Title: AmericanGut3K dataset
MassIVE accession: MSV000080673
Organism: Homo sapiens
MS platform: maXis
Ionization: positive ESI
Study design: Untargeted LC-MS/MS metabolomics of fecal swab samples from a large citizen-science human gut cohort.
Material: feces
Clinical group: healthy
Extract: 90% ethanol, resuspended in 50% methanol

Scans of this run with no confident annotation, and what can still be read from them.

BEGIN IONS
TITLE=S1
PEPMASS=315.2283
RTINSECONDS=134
158.1169 100 C8H16NO2+
159.1199 16
103.0396 12 C4H7O3+
297.1588 11
89.0600 9
87.0448 4 C4H7O2+
195.1248 3
177.1227 3
302.0828 3
136.1338 3
185.0145 2
195.0185 2
147.0698 2
103.0686 2
255.1732 2
172.9536 2
210.9655 2
297.0768 2
97.0496 2
97.0632 2
119.0657 2
123.0821 2
END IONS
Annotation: Ion formula probably C16H31N2O4+.

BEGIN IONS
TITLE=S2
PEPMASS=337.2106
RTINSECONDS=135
180.0986 100 C8H15NNaO2+
181.1055 15
198.1082 14
303.1439 12
335.1718 11
335.1132 5
199.1116 5
269.0525 4
275.0889 4
101.1061 3
133.0810 3
127.0696 3
310.0816 3
251.0815 3
276.1665 3
306.0822 3
214.0797 3
305.1133 3
310.0323 3
158.1199 3
284.0473 3
278.0811 3
END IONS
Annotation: Ion formula C16H30N2NaO4+; adduct and structure open. A better scan would help confirm this.

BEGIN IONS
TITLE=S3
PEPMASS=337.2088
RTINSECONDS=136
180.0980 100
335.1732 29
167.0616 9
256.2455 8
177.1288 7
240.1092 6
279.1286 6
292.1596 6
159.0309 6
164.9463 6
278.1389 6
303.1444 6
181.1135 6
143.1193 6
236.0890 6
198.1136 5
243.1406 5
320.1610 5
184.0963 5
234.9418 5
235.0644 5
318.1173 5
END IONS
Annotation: Ion formula C16H30N2NaO4+; adduct and structure open. A better scan would help confirm this.

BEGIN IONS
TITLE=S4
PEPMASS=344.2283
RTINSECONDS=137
327.2017 100 C14H31O8+ loss of NH3
133.0859 33 C6H13O3+ from *CCOCCOCCO
89.0601 29 C4H9O2+ from *CCOCCO
328.2034 17
177.1137 13 C11H15NO+•
344.2282 13 C14H34NO8+ (precursor)
329.1987 5
221.1351 4
283.1788 3
178.1139 2
239.1530 2
342.2062 2
195.1179 2
158.1200 2
321.9677 2
127.1433 1
145.0790 1
205.0856 1
259.0993 1
307.0609 1
109.1074 1
186.1275 1
END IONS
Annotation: Likely heptaethylene glycol, OCCOCCOCCOCCOCCOCCOCCO (C14H30O8, [M+NH4]+). A better scan would help confirm this.
Chance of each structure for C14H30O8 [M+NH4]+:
  89% heptaethylene glycol, OCCOCCOCCOCCOCCOCCOCCO
  11% not listed

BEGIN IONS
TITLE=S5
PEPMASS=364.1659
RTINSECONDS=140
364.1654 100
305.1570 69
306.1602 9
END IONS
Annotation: Ion formula C21H22N3O3+; adduct and structure open. A better scan would help confirm this.

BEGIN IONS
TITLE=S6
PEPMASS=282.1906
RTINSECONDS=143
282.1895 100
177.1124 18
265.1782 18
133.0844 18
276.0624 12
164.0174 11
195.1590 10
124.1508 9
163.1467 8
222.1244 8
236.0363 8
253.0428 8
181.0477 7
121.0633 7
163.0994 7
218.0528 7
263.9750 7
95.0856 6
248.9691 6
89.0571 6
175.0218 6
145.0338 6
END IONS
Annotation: Ion formula probably C12H28NO6+.

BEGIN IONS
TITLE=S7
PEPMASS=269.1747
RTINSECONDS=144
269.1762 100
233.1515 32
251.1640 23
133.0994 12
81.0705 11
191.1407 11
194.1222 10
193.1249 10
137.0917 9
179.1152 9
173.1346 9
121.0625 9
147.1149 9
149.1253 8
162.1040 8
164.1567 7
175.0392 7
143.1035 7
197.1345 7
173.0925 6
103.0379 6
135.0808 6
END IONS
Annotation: Neutral losses: H2O to 251.1640. By mass alone: 135.0808 C9H11O+, 81.0705 C6H9+.

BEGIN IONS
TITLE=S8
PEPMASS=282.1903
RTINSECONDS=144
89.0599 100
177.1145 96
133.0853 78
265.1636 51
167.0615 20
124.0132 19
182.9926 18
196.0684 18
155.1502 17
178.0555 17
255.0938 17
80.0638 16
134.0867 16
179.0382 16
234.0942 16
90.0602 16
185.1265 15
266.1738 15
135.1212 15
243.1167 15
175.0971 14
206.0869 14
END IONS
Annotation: Candidate ion formulas, none certain: C12H28NO6+ (score 0.57, explains 35%). Top candidate: [M+NH4]+ of C12H24O6. Under C12H28NO6+: fragments: 265.1636 C12H25O6+, 133.0853 C6H13O3+, 89.0599 C4H9O2+. Neutral losses: NH3 to 265.1636.
